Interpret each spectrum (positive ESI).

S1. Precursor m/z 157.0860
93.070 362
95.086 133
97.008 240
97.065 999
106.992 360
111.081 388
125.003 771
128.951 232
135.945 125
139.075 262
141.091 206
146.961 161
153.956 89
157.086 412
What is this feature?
Ion C8H13O3+, likely [M+H]+ of C8H12O3; structure open. It comes off at 76 s.
Peak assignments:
  93.070 C7H9+ (CH2O2 + H2O lost)
  95.086 C7H11+ (CH2O3 lost)
  97.065 C6H9O+ (C2H4O2 lost)
  111.081 C7H11O+ (CH2O2 lost)
  139.075 C8H11O2+ (H2O lost)
  157.086 C8H13O3+ precursor

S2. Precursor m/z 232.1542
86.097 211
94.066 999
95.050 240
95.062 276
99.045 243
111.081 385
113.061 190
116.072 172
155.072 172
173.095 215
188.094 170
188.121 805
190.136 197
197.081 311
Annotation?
Ion formula probably C11H22NO4+. Much of the strong signal is not assigned to this ion. It comes off at 78 s.

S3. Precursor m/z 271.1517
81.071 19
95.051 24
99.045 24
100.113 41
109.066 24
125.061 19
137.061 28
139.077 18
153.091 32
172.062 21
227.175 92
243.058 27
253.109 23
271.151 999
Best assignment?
Small ions: 100.113 C6H14N+. It comes off at 78 s.

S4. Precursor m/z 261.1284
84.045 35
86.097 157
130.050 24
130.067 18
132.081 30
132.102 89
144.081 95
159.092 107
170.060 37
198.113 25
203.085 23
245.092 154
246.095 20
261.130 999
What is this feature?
Small ions: 132.102 C6H14NO2+, 130.050 C5H8NO3+, 86.097 C5H12N+, 84.045 C4H6NO+. Commonly read as 86.097 (leucine or isoleucine immonium), 84.045 (glutamate or glutamine fragment), though other structures fit. It comes off at 79 s.

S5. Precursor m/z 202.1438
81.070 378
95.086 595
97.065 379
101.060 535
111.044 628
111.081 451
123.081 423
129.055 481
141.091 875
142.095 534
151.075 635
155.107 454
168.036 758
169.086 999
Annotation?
Ion formula probably C10H20NO3+. It comes off at 80 s.
Peak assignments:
  81.070 C6H9+
  95.086 C7H11+
  97.065 C6H9O+
  101.060 C5H9O2+
  111.044 C6H7O2+ (C4H13NO lost)
  111.081 C7H11O+ (C3H9NO2 lost)
  129.055 C6H9O3+ (C4H11N lost)
  141.091 C8H13O2+ (C2H7NO lost)
  155.107 C9H15O2+ (CH5NO lost)

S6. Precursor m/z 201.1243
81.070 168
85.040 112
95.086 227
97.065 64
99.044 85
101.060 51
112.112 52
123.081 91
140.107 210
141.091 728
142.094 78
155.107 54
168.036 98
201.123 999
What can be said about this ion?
Ion C9H17N2O3+, likely [M+H]+ of C9H16N2O3; structure open. It comes off at 82 s.
Peak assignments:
  81.070 C6H9+
  85.040 C3H5N2O+
  95.086 C7H11+
  97.065 C6H9O+
  99.044 C5H7O2+
  101.060 C5H9O2+
  112.112 C7H14N+ (C2H3NO3 lost)
  140.107 C8H14NO+ (CH3NO2 lost)
  141.091 C8H13O2+ (CH4N2O lost)
  201.123 C9H17N2O3+ precursor

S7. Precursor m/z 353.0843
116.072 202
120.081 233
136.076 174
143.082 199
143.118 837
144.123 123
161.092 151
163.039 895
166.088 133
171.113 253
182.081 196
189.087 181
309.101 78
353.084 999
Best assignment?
Ion formula probably C12H21N2O6S2+. This spectrum alone may not be enough to confirm it. It comes off at 82 s.
Peak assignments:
  120.081 C8H10N+
  136.076 C8H10NO+
  143.082 C6H11N2O2+
  143.118 C7H15N2O+
  161.092 C6H13N2O3+
  163.039 C9H7O3+
  171.113 C8H15N2O2+
  182.081 C9H12NO3+
  189.087 C7H13N2O4+
  353.084 C12H21N2O6S2+ precursor

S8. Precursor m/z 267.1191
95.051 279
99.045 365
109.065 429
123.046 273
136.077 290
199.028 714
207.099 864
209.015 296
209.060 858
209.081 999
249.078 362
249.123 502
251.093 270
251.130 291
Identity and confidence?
Losses from the precursor: C2H4O2 to 207.099. Small ions: 109.065 C7H9O+. It comes off at 82 s.

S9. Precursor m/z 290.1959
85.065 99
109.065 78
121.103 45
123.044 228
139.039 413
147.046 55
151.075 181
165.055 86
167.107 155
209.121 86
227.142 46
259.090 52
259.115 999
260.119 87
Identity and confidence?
Small ions: 85.065 C5H9O+. It comes off at 82 s.

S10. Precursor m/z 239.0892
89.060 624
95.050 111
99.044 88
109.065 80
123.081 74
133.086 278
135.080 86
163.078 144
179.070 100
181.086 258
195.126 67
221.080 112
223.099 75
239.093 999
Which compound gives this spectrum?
Losses from the precursor: H2O to 221.080. Small ions: 133.086 C6H13O3+, 109.065 C7H9O+, 99.044 C5H7O2+, 95.050 C6H7O+, 89.060 C4H9O2+. Commonly read as 133.086 (polyethylene glycol unit), 89.060 (polyethylene glycol unit), though other structures fit. Tentative formulas, best first: C10H16NaO5+ (score 0.15, explains 63%). It comes off at 83 s.

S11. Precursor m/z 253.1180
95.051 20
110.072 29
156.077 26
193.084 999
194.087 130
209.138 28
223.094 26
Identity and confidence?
Ion formula probably C12H17N2O4+. This spectrum alone may not be enough to confirm it. Much of the strong signal is not assigned to this ion. It comes off at 83 s.

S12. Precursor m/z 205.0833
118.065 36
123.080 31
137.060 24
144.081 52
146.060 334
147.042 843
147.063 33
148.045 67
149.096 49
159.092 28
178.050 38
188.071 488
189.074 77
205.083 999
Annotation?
Ion formula probably C10H14NaO3+. It comes off at 83 s.
Peak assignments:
  147.042 C7H8NaO2+ (C3H6O lost)
  205.083 C10H14NaO3+ precursor

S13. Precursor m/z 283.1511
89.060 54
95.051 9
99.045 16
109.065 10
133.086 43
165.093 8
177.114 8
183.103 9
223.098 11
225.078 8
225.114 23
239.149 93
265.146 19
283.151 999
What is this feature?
Ion formula probably C13H24NaO5+. This scan alone may not settle the call. It comes off at 85 s.

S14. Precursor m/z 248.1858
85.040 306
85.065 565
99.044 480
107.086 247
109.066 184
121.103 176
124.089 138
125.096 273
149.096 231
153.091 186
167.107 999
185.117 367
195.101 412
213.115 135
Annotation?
Ion C12H26NO4+, likely [M+NH4]+ of C12H22O4; structure open. It comes off at 85 s.
Peak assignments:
  85.065 C5H9O+
  99.044 C5H7O2+
  107.086 C8H11+
  125.096 C8H13O+
  149.096 C10H13O+ (C2H13NO3 lost)
  153.091 C9H13O2+ (C3H13NO2 lost)
  167.107 C10H15O2+ (C2H11NO2 lost)
  185.117 C10H17O3+ (C2H9NO lost)

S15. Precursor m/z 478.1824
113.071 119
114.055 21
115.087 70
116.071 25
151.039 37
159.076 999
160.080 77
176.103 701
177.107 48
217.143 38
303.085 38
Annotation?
Small ions: 159.076 C6H11N2O3+, 115.087 C5H11N2O+, 113.071 C5H9N2O+. It comes off at 85 s.

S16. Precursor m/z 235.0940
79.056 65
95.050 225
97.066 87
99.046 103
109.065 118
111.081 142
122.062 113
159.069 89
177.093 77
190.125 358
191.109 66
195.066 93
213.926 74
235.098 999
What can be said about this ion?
Small ions: 111.081 C7H11O+, 109.065 C7H9O+, 95.050 C6H7O+. It comes off at 86 s.

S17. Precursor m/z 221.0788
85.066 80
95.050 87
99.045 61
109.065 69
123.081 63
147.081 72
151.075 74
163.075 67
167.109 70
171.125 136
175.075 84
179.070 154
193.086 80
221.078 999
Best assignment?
Ion formula C10H14NaO4+; adduct and structure open. Another ion of the same compound would help confirm this. It comes off at 86 s.

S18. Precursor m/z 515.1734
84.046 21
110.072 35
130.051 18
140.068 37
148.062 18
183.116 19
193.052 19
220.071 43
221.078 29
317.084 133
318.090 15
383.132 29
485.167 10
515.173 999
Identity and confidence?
Losses from the precursor: C5H8O4 to 383.132. Small ions: 148.062 C6H6N5+. It comes off at 86 s.

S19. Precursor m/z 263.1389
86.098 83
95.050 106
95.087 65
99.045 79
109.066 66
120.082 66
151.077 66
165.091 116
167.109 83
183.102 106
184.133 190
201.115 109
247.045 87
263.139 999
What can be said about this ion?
Ion formula probably C14H19N2O3+. This scan alone may not settle the call. It comes off at 86 s.

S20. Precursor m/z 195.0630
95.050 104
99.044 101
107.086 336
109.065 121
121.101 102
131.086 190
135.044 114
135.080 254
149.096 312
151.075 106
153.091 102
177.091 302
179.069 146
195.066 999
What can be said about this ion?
Small ions: 109.065 C7H9O+, 99.044 C5H7O2+, 95.050 C6H7O+. It comes off at 88 s.

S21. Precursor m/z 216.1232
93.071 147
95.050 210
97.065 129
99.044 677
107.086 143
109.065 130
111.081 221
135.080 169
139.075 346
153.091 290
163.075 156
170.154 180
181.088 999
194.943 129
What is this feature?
Ion C10H18NO4+, likely [M+NH4]+ of C10H14O4; structure open. It comes off at 88 s.
Peak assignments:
  95.050 C6H7O+
  97.065 C6H9O+
  99.044 C5H7O2+
  107.086 C8H11+
  109.065 C7H9O+
  111.081 C7H11O+
  139.075 C8H11O2+ (C2H7NO2 lost)
  153.091 C9H13O2+ (CH5NO2 lost)
  163.075 C10H11O2+ (2 H2O + NH3 lost)
Structure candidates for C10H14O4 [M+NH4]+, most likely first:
  1-(2-methyl-5-oxooxolan-2-yl)pentane-1,4-dione, CC(=O)CCC(=O)C1(C)CCC(=O)O1: 23%
  CC1C2OC3(C)CC(=O)C1CC3(O)O2: 3%
  none of these: 74%

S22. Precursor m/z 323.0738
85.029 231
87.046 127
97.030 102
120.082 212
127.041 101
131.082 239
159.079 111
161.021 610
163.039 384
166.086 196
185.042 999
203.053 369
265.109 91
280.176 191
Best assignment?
Losses from the precursor: C6H10O5 to 161.021. Small ions: 131.082 C5H11N2O2+, 85.029 C4H5O2+. It comes off at 90 s.

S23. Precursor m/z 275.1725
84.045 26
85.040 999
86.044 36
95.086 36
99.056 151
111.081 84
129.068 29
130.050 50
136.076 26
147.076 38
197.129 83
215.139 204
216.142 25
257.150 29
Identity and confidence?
Small ions: 111.081 C7H11O+, 99.056 C4H7N2O+, 85.040 C3H5N2O+. It comes off at 91 s.

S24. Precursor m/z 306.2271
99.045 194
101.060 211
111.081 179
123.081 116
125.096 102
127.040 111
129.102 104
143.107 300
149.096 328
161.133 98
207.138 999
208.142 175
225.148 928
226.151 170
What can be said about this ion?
Ion formula probably C15H32NO5+. This spectrum alone may not be enough to confirm it. It comes off at 91 s.
Peak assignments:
  99.045 C5H7O2+
  101.060 C5H9O2+
  111.081 C7H11O+
  125.096 C8H13O+
  127.040 C6H7O3+
  143.107 C8H15O2+
  149.096 C10H13O+
  161.133 C12H17+
  207.138 C13H19O2+ (C2H13NO3 lost)
  225.148 C13H21O3+ (C2H11NO2 lost)

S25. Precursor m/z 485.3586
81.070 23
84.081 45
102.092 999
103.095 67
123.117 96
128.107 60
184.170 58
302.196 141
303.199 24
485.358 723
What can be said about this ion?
[M+H]+ of C26H48N2O6, probably CC1(C)CC(OC(=O)CCC(=O)OC2CC(C)(C)N(CCO)C(C)(C)C2)CC(C)(C)N1CCO. It comes off at 92 s.
Peak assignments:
  84.081 C5H10N+ tetrahydropyridinium (piperidine type)
  102.092 C5H12NO+
  123.117 C9H15+
  128.107 C7H14NO+
  184.170 C11H22NO+ from *C1CC(C)(C)N(CCO)C(C)(C)C1
  302.196 C15H28NO5+ from *OC(=O)CCC(=O)OC1CC(C)(C)N(CCO)C(C)(C)C1
  485.358 C26H49N2O6+ precursor
Structure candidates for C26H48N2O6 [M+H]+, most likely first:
  CC1(C)CC(OC(=O)CCC(=O)OC2CC(C)(C)N(CCO)C(C)(C)C2)CC(C)(C)N1CCO: 72%
  CCON1C(C)(C)CC(OC(=O)CCC(=O)OC2CC(C)(C)N(OCC)C(C)(C)C2)CC1(C)C: 4%
  none of these: 24%

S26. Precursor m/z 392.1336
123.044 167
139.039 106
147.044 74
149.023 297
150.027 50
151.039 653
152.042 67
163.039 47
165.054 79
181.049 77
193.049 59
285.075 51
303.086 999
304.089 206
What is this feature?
Ion C19H22NO8+, likely [M+NH4]+ of C19H18O8; structure open. It comes off at 93 s.
Peak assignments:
  123.044 C7H7O2+
  139.039 C7H7O3+
  147.044 C9H7O2+
  149.023 C8H5O3+
  151.039 C8H7O3+
  163.039 C9H7O3+
  165.054 C9H9O3+
  181.049 C9H9O4+
  193.049 C10H9O4+
  285.075 C16H13O5+
  303.086 C16H15O6+ (C3H7NO2 lost)

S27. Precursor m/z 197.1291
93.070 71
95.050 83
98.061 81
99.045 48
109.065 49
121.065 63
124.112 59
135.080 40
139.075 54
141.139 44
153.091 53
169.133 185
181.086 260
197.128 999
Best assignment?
Ion formula probably C10H17N2O2+. It comes off at 93 s.
Peak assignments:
  93.070 C7H9+
  95.050 C6H7O+
  98.061 C5H8NO+ (C5H9NO lost)
  99.045 C5H7O2+ (C5H10N2 lost)
  109.065 C7H9O+ (C3H8N2O lost)
  121.065 C8H9O+ (C2H8N2O lost)
  124.112 C8H14N+ (C2H3NO2 lost)
  139.075 C8H11O2+ (C2H6N2 lost)
  141.139 C8H17N2+ (C2O2 lost)
  153.091 C9H13O2+ (CH4N2 lost)
  169.133 C9H17N2O+ (CO lost)
  197.128 C10H17N2O2+ precursor

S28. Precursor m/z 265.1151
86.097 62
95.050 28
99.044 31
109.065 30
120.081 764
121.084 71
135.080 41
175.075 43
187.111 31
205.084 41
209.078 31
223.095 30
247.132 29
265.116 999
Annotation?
Small ions: 120.081 C8H10N+, 86.097 C5H12N+. Commonly read as 120.081 (phenylalanine immonium), though other structures fit. It comes off at 94 s.

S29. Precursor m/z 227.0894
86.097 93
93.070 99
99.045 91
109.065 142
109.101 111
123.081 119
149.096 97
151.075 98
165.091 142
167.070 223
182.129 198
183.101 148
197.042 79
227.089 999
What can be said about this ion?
Small ions: 99.045 C5H7O2+. It comes off at 94 s.

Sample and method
Sample origin: Homo sapiens
Mass spectrometer: Q Exactive
Material: skin swab
Title: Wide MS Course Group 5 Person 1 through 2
